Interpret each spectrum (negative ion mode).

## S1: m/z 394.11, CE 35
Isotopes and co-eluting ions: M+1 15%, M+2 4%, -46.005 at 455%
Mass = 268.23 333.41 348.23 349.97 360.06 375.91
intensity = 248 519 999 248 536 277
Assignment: Tentative composition C17H20N3O6S-. This ion alone may not settle the call. Elutes at 87 s.

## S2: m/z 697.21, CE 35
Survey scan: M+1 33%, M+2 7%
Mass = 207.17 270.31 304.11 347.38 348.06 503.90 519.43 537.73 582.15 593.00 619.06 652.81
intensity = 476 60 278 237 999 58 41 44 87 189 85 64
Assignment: Tentatively Ampicillin, CC1(C)SC2C(NC(=O)C(N)c3ccccc3)C(=O)N2C1C(=O)O or a related isomer (C16H19N3O4S, [2M-H]-). This ion alone may not settle the call. Elutes at 87 s.

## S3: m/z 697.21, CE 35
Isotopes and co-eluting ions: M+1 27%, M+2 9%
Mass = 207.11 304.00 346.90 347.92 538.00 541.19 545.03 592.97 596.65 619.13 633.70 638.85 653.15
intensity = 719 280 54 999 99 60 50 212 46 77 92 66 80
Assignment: Tentative composition C32H37N6O8S2-. This ion alone may not settle the call. Elutes at 89 s.

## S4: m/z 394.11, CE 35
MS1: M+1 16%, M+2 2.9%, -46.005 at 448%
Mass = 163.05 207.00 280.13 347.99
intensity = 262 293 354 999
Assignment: Tentative composition C17H20N3O6S-. This ion alone may not settle the call. Elutes at 89 s.

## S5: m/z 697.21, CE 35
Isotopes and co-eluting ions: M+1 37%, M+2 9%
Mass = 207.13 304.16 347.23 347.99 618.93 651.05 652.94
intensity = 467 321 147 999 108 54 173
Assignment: Tentatively Ampicillin, CC1(C)SC2C(NC(=O)C(N)c3ccccc3)C(=O)N2C1C(=O)O or a related isomer (C16H19N3O4S, [2M-H]-). This ion alone may not settle the call. Elutes at 90 s.

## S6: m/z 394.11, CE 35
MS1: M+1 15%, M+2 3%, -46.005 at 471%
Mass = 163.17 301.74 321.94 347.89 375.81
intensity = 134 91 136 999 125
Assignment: Tentative composition C17H20N3O6S-. This ion alone may not settle the call. Elutes at 91 s.

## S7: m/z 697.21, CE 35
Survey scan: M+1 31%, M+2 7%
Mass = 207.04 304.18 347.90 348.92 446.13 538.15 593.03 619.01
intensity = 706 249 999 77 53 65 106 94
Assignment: Tentative composition C32H37N6O8S2-. This ion alone may not settle the call. Elutes at 93 s.

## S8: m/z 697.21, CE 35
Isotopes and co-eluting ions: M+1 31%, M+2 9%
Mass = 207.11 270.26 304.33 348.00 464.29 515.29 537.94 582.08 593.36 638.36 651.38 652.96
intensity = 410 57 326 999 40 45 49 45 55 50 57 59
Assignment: Tentatively Ampicillin, CC1(C)SC2C(NC(=O)C(N)c3ccccc3)C(=O)N2C1C(=O)O or a related isomer (C16H19N3O4S, [2M-H]-). This ion alone may not settle the call. Elutes at 94 s.

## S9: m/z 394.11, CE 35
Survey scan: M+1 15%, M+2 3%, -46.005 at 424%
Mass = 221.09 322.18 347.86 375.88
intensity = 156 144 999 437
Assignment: Tentative composition C17H20N3O6S-. This ion alone may not settle the call. Elutes at 96 s.

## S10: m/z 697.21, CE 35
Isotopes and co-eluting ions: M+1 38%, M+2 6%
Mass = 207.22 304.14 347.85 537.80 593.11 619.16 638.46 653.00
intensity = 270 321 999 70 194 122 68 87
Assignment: Tentative composition C32H37N6O8S2-. This ion alone may not settle the call. Elutes at 96 s.

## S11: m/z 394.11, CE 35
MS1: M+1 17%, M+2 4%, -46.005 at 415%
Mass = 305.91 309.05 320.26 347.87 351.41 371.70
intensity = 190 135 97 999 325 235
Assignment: Tentative composition C17H20N3O6S-. This ion alone may not settle the call. Elutes at 98 s.

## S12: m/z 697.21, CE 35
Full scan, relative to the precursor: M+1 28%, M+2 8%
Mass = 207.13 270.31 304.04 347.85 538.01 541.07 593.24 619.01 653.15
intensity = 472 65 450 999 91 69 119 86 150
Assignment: Tentative composition C32H37N6O8S2-. This ion alone may not settle the call. Elutes at 98 s.

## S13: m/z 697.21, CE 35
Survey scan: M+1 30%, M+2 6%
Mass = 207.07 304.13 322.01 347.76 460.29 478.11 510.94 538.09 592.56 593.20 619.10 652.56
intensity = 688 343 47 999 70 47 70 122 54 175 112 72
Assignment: Tentative composition C32H37N6O8S2-. This ion alone may not settle the call. Elutes at 99 s.

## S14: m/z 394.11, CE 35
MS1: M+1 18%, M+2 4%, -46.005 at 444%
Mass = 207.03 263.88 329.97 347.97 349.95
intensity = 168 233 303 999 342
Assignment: Tentative composition C17H20N3O6S-. This ion alone may not settle the call. Elutes at 100 s.

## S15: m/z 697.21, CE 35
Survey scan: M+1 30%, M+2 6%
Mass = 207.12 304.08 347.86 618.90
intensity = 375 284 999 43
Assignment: Tentative composition C32H37N6O8S2-. This ion alone may not settle the call. Elutes at 101 s.

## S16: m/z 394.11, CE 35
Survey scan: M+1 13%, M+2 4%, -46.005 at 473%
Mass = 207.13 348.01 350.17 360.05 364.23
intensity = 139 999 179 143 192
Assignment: Tentative composition C17H20N3O6S-. This ion alone may not settle the call. Elutes at 101 s.

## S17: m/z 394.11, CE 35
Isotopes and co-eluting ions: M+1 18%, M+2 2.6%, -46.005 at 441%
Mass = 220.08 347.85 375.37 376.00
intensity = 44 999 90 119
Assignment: Tentative composition C17H20N3O6S-. This ion alone may not settle the call. Elutes at 103 s.

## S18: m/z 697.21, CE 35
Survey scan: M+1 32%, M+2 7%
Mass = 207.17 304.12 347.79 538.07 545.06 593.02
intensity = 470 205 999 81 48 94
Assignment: Tentative composition C32H37N6O8S2-. This ion alone may not settle the call. Elutes at 103 s.

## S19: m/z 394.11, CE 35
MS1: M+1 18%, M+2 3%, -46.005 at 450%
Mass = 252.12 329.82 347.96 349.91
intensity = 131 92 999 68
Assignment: Tentative composition C17H20N3O6S-. This ion alone may not settle the call. Elutes at 105 s.

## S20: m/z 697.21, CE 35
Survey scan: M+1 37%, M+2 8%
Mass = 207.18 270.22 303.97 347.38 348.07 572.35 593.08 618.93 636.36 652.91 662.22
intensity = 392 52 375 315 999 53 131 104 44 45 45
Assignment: Tentatively Ampicillin, CC1(C)SC2C(NC(=O)C(N)c3ccccc3)C(=O)N2C1C(=O)O or a related isomer (C16H19N3O4S, [2M-H]-). This ion alone may not settle the call. Elutes at 107 s.

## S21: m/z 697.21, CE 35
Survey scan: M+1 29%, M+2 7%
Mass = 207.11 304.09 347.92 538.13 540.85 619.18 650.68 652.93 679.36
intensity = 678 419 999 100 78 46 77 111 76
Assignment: Tentatively Ampicillin, CC1(C)SC2C(NC(=O)C(N)c3ccccc3)C(=O)N2C1C(=O)O or a related isomer (C16H19N3O4S, [2M-H]-). This ion alone may not settle the call. Elutes at 112 s.

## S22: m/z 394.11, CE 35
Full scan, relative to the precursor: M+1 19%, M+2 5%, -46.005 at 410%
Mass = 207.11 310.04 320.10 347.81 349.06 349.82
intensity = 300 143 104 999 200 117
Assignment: Tentative composition C17H20N3O6S-. This ion alone may not settle the call. Elutes at 122 s.

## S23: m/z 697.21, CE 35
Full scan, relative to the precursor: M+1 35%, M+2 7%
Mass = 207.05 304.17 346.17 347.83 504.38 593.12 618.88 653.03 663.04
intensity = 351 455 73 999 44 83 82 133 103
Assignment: Tentative composition C32H37N6O8S2-. This ion alone may not settle the call. Elutes at 123 s.

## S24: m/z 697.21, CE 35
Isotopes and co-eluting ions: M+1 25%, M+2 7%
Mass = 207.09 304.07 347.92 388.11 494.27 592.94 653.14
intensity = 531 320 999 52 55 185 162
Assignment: Tentative composition C32H37N6O8S2-. This ion alone may not settle the call. Elutes at 124 s.

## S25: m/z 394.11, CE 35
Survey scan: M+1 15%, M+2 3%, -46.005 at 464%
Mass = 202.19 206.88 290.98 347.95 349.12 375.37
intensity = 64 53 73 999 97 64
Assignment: Tentative composition C17H20N3O6S-. This ion alone may not settle the call. Elutes at 125 s.

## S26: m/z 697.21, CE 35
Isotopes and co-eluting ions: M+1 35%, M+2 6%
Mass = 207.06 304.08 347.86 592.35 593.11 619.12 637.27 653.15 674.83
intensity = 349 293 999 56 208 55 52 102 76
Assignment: Tentative composition C32H37N6O8S2-. This ion alone may not settle the call. Elutes at 126 s.

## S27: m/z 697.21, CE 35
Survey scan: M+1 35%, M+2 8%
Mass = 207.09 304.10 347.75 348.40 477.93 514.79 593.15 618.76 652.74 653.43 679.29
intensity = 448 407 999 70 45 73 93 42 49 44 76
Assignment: Tentative composition C32H37N6O8S2-. This ion alone may not settle the call. Elutes at 128 s.

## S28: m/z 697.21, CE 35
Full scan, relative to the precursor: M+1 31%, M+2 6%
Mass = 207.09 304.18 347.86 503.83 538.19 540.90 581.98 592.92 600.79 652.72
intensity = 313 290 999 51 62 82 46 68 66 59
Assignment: Tentative composition C32H37N6O8S2-. This ion alone may not settle the call. Elutes at 130 s.

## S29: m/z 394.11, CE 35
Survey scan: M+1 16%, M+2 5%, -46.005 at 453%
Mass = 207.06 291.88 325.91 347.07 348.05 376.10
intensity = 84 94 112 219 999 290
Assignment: Tentative composition C17H20N3O6S-. This ion alone may not settle the call. Elutes at 131 s.

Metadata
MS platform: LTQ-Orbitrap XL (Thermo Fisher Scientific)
Run details: a blank or control run
Project: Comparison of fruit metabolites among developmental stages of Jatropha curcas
